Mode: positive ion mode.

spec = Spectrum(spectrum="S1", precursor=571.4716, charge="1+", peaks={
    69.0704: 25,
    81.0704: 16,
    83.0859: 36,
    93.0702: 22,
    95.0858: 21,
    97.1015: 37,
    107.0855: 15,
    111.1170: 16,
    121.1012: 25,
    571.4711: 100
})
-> Fragments: 97.1015 C7H13+, 83.0859 C6H11+. Best ion formula, uncertain: C37H63O4+. Elutes at 6.9 min.

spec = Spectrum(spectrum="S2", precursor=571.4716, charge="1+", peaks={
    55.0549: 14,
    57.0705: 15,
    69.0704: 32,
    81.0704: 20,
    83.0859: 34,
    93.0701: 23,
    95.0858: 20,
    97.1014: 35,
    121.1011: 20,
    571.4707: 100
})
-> Assigned ions: 97.1014 C7H13+, 95.0858 C7H11+, 93.0701 C7H9+, 83.0859 C6H11+, 81.0704 C6H9+, 69.0704 C5H9+. Best ion formula, uncertain: C37H63O4+. Elutes at 6.9 min.

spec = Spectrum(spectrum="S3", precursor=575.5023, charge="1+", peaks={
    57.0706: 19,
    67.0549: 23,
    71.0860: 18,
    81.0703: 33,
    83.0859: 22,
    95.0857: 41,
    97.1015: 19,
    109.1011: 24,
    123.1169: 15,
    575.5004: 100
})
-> Ion C37H67O4+, likely [M+H-H2O]+ of C37H68O5; structure open. (p = 0.76). Elutes at 6.9 min.

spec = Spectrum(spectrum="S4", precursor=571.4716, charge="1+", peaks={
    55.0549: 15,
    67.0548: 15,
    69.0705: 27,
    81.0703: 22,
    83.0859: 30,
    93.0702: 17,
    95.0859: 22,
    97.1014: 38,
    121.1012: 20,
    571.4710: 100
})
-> Main product ions: 97.1014 C7H13+, 83.0859 C6H11+, 81.0703 C6H9+, 69.0705 C5H9+. Best ion formula, uncertain: C37H63O4+. Elutes at 6.9 min.

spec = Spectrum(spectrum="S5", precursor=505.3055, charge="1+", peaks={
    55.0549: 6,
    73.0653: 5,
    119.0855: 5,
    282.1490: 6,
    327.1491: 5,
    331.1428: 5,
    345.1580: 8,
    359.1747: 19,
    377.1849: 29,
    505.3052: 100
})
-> By mass alone: 119.0855 C9H11+, 73.0653 C4H9O+, 55.0549 C4H7+. Tentative formulas, best first: C23H45N4O6S+, score 0.12. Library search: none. Elutes at 6.9 min.

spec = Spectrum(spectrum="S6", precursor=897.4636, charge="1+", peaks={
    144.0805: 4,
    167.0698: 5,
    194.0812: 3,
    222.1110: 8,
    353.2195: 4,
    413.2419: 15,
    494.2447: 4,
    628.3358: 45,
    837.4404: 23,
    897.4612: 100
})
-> Neutral losses: C2H4O2 to 837.4404. Best ion formula, uncertain: C49H62N8NaO7+. (p = 0.51). Elutes at 6.9 min.

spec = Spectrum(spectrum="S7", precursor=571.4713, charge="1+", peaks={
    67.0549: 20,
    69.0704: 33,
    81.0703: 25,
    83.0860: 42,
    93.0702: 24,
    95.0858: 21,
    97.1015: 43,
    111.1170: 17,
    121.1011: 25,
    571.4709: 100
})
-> Best ion formula, uncertain: C37H63O4+. Elutes at 7.0 min.

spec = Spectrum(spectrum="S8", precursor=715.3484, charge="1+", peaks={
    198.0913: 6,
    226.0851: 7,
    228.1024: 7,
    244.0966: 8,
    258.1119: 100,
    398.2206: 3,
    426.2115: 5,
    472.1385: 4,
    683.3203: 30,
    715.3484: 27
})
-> Best ion formula, uncertain: C43H47N4O6+. (p = 0.81). Elutes at 7.0 min.

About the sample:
Sample origin: Catharanthus roseus
MS platform: Orbitrap Fusion
Setting: botanical garden, adult live plants
Material: stem
Dataset: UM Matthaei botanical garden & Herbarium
Keywords: Plant peptides
